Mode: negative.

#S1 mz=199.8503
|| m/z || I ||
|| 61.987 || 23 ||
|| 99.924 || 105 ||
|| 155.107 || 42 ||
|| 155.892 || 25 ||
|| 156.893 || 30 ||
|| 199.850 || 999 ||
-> Reads as inorganic or metal-containing ion. Estimated probability 0.80. Retention time: 598 s. CE 21.5.

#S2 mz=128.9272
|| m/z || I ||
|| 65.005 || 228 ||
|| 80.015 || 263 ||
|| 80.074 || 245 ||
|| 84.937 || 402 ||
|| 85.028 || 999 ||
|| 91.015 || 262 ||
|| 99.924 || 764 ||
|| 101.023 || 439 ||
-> Reads as inorganic or metal-containing ion. A better scan would help confirm this. Estimated probability 0.78. The spectrum may be mixed. Retention time: 598 s. CE 21.5.

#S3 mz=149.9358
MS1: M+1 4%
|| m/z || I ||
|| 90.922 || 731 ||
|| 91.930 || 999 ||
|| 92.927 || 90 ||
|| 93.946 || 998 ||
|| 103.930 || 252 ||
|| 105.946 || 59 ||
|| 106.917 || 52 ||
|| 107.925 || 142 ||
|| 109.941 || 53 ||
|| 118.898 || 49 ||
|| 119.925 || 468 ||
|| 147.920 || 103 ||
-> Reads as inorganic or metal-containing ion. Estimated probability 0.80. Retention time: 593 s. CE 21.5.

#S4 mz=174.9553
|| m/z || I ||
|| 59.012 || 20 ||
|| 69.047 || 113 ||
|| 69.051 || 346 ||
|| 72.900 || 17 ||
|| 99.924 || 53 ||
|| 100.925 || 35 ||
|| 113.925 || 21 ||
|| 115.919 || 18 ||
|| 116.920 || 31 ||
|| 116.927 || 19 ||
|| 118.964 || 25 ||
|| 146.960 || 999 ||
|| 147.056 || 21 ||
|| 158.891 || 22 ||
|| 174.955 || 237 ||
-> Reads as inorganic or metal-containing ion. Estimated probability 0.80. Retention time: 593 s. CE 21.5.

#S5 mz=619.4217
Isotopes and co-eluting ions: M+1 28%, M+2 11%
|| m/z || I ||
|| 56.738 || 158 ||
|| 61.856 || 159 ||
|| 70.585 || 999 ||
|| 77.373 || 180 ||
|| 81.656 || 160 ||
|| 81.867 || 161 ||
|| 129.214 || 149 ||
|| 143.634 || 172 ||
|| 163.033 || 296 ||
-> Tentative composition C36H59O8-. A better scan would help confirm this. Much of the strong signal is not assigned to this ion. Retention time: 594 s. CE 21.5.

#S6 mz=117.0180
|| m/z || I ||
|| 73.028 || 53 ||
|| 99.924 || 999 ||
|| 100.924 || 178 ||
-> Reads as inorganic or metal-containing ion. Estimated probability 0.80. The spectrum may be mixed. Retention time: 600 s. CE 21.5.

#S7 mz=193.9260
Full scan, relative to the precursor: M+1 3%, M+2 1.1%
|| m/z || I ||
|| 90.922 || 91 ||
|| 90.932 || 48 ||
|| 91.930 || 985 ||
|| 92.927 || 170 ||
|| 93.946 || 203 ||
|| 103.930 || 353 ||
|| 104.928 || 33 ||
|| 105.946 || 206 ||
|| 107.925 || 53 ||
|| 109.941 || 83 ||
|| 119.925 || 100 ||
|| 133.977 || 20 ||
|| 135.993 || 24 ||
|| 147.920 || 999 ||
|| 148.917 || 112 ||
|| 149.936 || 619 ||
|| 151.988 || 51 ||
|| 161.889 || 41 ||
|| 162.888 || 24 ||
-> Reads as inorganic or metal-containing ion. Estimated probability 0.80. Retention time: 596 s. CE 21.5.

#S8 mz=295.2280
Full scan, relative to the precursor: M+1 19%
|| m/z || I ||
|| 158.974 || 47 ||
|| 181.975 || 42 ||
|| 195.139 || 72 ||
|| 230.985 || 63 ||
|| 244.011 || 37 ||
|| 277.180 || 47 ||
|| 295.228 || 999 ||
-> Ion formula C18H31O3-; adduct and structure open. Retention time: 590 s. CE 21.5.

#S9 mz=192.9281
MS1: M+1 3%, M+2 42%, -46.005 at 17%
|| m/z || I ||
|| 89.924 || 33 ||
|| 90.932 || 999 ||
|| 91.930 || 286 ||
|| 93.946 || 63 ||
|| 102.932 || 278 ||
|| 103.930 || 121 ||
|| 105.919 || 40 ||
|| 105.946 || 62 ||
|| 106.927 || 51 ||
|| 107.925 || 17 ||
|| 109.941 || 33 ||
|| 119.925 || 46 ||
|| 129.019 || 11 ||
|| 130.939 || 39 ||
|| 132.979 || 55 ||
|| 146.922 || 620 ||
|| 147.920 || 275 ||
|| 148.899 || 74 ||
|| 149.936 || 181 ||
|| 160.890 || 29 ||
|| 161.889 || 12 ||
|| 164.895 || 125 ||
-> Reads as inorganic or metal-containing ion. Estimated probability 0.80. Retention time: 596 s. CE 21.5.

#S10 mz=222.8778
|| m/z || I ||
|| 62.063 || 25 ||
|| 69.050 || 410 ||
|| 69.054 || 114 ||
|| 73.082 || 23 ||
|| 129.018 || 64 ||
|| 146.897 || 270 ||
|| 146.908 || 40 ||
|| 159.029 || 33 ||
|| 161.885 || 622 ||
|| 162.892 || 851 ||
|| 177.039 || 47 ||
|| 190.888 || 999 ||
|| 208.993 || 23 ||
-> Reads as inorganic or metal-containing ion. Estimated probability 0.80. Retention time: 593 s. CE 21.5.

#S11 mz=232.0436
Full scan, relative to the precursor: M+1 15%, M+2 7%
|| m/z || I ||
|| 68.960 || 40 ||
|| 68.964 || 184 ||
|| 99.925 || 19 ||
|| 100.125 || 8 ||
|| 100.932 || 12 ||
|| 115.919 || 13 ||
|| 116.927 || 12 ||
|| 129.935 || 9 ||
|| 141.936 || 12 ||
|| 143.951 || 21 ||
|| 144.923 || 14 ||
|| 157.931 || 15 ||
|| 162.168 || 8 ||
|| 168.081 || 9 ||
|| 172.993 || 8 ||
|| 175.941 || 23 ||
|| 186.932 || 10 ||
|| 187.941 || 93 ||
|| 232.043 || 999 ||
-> Reads as inorganic or metal-containing ion. Estimated probability 0.80. Retention time: 594 s. CE 21.5.

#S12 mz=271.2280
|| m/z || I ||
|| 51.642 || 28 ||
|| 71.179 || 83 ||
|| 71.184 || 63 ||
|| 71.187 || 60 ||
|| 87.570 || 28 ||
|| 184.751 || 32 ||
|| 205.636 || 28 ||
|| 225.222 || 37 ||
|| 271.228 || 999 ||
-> Tentative composition C16H31O3-. A better scan would help confirm this. Retention time: 592 s. CE 21.5.

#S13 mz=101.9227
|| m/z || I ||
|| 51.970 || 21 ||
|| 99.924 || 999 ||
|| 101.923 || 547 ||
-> Reads as inorganic or metal-containing ion. A better scan would help confirm this. Estimated probability 0.78. The spectrum may be mixed. Retention time: 590 s. CE 21.5.

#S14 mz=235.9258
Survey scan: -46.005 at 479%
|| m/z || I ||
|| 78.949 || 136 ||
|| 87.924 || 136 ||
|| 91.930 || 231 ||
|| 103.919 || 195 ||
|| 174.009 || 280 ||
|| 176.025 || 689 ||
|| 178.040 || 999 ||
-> Reads as inorganic or metal-containing ion. A better scan would help confirm this. Estimated probability 0.78. Retention time: 590 s. CE 21.5.

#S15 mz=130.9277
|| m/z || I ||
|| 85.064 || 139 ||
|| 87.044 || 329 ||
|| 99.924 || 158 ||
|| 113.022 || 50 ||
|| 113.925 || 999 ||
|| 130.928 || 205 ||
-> Reads as inorganic or metal-containing ion. Estimated probability 0.80. The spectrum may be mixed. Retention time: 596 s. CE 21.5.

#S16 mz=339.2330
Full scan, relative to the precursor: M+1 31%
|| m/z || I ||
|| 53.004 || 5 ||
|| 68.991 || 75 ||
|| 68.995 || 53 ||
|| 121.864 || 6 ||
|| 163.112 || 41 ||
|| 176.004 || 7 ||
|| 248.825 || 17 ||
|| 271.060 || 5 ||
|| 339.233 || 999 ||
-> Ion formula C23H31O2-; adduct and structure open. Retention time: 593 s. CE 21.5.

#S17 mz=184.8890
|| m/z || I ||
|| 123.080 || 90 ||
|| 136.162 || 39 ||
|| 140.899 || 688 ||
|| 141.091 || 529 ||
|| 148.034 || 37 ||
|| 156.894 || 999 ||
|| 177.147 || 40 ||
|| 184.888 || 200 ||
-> Mass differences fit CO to 156.894, CO2 to 140.899. The spectrum may be mixed. Retention time: 590 s. CE 21.5.

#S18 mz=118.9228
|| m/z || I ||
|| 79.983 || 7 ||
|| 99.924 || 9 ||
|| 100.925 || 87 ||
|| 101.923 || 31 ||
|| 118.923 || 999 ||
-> Reads as inorganic or metal-containing ion. Estimated probability 0.80. The spectrum may be mixed. Retention time: 600 s. CE 21.5.

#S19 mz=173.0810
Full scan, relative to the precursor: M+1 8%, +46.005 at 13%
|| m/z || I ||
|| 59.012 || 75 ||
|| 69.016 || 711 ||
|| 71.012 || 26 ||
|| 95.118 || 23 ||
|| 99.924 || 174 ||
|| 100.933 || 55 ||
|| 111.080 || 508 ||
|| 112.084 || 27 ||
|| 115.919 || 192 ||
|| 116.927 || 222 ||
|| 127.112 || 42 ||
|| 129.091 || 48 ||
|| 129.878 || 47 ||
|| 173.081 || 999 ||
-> Reads as inorganic or metal-containing ion. A better scan would help confirm this. Estimated probability 0.78. Retention time: 601 s. CE 21.5.

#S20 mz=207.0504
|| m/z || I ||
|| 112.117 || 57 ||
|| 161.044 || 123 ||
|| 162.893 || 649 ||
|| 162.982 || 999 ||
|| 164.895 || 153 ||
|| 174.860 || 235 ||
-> Reads as inorganic or metal-containing ion. Estimated probability 0.80. The spectrum may be mixed. Retention time: 595 s. CE 21.5.

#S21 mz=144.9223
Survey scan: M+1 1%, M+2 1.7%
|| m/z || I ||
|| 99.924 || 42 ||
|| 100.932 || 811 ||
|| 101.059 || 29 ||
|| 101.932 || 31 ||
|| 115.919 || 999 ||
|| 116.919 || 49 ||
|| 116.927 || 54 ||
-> Reads as inorganic or metal-containing ion. Estimated probability 0.80. Retention time: 595 s. CE 21.5.

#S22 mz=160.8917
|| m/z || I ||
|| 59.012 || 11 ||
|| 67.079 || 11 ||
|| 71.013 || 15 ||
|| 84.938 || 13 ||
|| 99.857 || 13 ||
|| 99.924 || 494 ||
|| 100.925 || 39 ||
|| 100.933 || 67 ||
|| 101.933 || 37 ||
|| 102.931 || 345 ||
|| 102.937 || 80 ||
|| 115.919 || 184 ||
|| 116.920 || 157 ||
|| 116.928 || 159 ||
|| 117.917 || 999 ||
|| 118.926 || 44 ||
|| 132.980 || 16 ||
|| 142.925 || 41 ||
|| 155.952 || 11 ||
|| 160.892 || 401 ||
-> Reads as inorganic or metal-containing ion. Estimated probability 0.80. The spectrum may be mixed. Retention time: 593 s. CE 21.5.

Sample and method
Sample origin: Solanum lycopersicum
Acquired on: Thermo Q Exactive Plus Orbitrap
Study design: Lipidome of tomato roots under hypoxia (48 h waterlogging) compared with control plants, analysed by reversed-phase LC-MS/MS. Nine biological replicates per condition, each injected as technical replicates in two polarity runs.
Treatment: control (no waterlogging)
Material: roots
Method: C30 reversed phase, negative mode
Extract: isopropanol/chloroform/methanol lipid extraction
Strain: Moneymaker
Title: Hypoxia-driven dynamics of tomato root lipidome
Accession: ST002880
